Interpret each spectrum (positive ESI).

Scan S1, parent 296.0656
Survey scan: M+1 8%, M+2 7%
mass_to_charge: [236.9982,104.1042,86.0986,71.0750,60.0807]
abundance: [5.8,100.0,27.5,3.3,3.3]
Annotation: Composition C8H20KNO6P+; not identified further. Another ion of the same compound would help confirm this. Much of the strong signal is not assigned to this ion. tR 6.2 min.

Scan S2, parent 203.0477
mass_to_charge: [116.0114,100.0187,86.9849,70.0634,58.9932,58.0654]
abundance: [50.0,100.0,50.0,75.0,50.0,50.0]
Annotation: Composition C7H11N2O3S+; not identified further. Class: Carboxylic acids and derivatives. A better scan would help confirm this. Estimated probability 0.96. tR 6.2 min.
Structure candidates for C7H10N2O3S [M+H]+, most likely first: CC1=NC(C(=O)NCC(=O)O)CS1 (in silico): 17% | not listed: 83%

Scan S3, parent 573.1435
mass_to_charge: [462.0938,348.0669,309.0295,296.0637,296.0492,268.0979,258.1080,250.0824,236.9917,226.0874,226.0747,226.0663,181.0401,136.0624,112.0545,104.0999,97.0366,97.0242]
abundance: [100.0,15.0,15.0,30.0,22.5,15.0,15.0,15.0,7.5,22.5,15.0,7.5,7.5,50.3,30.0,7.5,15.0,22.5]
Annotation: C19H26N8O11P+; most likely C19H25N8O11P as [M+H]+. No structure assigned. Estimated probability 0.80. tR 6.2 min.
Structure candidates for C19H25N8O11P [M+H]+, most likely first: Nc1ccn(C2OC(COP(=O)(O)OC3C(CO)OC(n4cnc5c(N)ncnc54)C3O)C(O)C2O)c(=O)n1: 22% | CpA, Nc1ccn(C2OC(CO)C(OP(=O)(O)OCC3OC(n4cnc5c(N)ncnc54)C(O)C3O)C2O)c(=O)n1: 16% | Nc1ccn(C2OC(COP(=O)(O)OC3C(O)C(CO)OC3n3cnc4c(N)ncnc43)C(O)C2O)c(=O)n1: 16% | Nc1ccn(C2OC(CO)C(O)C2OP(=O)(O)OCC2OC(n3cnc4c(N)ncnc43)C(O)C2O)c(=O)n1: 4% | Nc1ccn(C2OC(CO)C(C(OP(=O)(O)O)C3OC(n4cnc5c(N)ncnc54)C(O)C3O)C2O)c(=O)n1: 3% | not listed: 39%

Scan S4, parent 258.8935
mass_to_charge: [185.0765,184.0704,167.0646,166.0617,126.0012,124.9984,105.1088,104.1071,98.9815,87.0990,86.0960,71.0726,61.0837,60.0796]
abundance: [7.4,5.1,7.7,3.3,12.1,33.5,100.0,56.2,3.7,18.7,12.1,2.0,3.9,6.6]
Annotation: No confident formula. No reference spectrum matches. The spectrum may be mixed. tR 6.2 min.

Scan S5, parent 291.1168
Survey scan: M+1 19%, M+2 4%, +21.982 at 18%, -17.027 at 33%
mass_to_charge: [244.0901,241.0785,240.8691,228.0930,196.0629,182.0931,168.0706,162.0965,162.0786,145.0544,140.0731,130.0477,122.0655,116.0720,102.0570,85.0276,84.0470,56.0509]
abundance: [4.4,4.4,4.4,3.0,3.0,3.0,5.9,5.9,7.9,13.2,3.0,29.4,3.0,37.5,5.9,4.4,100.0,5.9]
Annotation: Composition C11H19N2O7+; not identified further. A better scan would help confirm this. Much of the strong signal is not assigned to this ion. tR 6.3 min.

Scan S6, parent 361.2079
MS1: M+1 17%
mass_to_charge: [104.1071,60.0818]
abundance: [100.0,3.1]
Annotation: Small ions: 104.1071 C5H14NO+. Often a marker: 104.1071 (choline); isomers are possible. Ranked ion formulas (unconfirmed): C15H29N4O6+ (score 0.17, explains 76%). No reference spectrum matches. tR 6.2 min.

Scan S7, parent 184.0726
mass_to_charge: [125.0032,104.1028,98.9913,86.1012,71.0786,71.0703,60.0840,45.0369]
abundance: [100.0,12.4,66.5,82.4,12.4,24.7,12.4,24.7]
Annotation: Best ion formula, uncertain: C7H15KNO2+. Another ion of the same compound would help confirm this. Much of the strong signal is not assigned to this ion. tR 6.2 min.

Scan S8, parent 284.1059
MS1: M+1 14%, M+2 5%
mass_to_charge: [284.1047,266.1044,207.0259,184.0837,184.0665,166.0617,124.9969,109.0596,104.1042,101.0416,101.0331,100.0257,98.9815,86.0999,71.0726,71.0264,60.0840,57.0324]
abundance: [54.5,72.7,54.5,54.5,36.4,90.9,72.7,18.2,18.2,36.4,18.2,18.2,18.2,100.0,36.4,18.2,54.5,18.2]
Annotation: Small ions: 101.0331 C3H5N2O2+, 57.0324 C3H5O+. No confident formula. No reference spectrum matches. tR 6.2 min.

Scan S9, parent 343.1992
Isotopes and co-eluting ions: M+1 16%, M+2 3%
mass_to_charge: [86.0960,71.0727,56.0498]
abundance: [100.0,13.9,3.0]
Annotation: Best ion formula, uncertain: C15H27N4O5+. This spectrum alone may not be enough to confirm it. Estimated probability 0.57. tR 6.2 min.

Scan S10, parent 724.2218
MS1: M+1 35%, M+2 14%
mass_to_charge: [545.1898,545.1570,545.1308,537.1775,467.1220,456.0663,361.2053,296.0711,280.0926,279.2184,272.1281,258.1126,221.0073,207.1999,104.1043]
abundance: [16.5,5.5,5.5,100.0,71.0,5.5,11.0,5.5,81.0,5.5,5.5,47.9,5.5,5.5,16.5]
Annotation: Ranked ion formulas (unconfirmed): C36H38NO15+ (score 0.25, explains 90%). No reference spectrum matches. tR 6.2 min.

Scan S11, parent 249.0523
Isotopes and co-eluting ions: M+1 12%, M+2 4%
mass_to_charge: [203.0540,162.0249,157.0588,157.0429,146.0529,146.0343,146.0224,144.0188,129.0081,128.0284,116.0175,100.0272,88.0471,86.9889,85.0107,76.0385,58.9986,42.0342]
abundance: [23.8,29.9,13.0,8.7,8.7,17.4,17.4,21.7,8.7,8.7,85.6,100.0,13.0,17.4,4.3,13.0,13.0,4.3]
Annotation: C8H13N2O5S+; most likely C8H12N2O5S as [M+H]+. No structure assigned. Class: Carboxylic acids and derivatives. A better scan would help confirm this. Estimated probability 0.92. tR 6.2 min.
Structure candidates for C8H12N2O5S [M+H]+, most likely first: CC1(C(=O)O)NC(C(=O)NCC(=O)O)CS1 (in silico): 16% | O=C(O)CNC(=O)C1CSCC(C(=O)O)N1 (in silico): 3% | not listed: 81%

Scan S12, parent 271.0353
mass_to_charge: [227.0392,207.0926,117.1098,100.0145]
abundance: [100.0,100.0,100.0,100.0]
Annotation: Composition C8H12N2NaO5S+; not identified further. Another ion of the same compound would help confirm this. Much of the strong signal is not assigned to this ion. tR 6.3 min.

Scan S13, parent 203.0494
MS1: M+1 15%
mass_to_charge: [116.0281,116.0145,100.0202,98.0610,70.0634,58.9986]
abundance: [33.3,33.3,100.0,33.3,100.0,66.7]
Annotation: Composition C7H11N2O3S+; not identified further. Class: Carboxylic acids and derivatives. A better scan would help confirm this. Estimated probability 0.96. tR 6.2 min.
Structure candidates for C7H10N2O3S [M+H]+, most likely first: CC1=NC(C(=O)NCC(=O)O)CS1 (in silico): 17% | not listed: 83%

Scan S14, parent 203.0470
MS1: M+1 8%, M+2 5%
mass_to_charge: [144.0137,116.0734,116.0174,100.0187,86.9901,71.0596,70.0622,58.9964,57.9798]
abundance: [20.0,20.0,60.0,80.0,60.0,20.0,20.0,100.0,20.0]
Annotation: Composition C7H11N2O3S+; not identified further. Class: Carboxylic acids and derivatives. A better scan would help confirm this. Estimated probability 0.96. tR 6.3 min.
Structure candidates for C7H10N2O3S [M+H]+, most likely first: CC1=NC(C(=O)NCC(=O)O)CS1 (in silico): 17% | not listed: 83%

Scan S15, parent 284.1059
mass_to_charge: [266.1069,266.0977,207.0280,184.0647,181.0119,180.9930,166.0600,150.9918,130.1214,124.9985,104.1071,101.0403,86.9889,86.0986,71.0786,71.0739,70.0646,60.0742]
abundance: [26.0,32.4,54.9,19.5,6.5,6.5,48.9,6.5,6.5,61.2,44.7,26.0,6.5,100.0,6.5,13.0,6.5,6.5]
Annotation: Small ions: 104.1071 C5H14NO+, 70.0646 C4H8N+. Often a marker: 104.1071 (choline); isomers are possible. No confident formula. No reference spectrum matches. tR 6.2 min.

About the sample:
Species: Homo sapiens
Acquired on: ABI Sciex 6600 TripleTOF
Study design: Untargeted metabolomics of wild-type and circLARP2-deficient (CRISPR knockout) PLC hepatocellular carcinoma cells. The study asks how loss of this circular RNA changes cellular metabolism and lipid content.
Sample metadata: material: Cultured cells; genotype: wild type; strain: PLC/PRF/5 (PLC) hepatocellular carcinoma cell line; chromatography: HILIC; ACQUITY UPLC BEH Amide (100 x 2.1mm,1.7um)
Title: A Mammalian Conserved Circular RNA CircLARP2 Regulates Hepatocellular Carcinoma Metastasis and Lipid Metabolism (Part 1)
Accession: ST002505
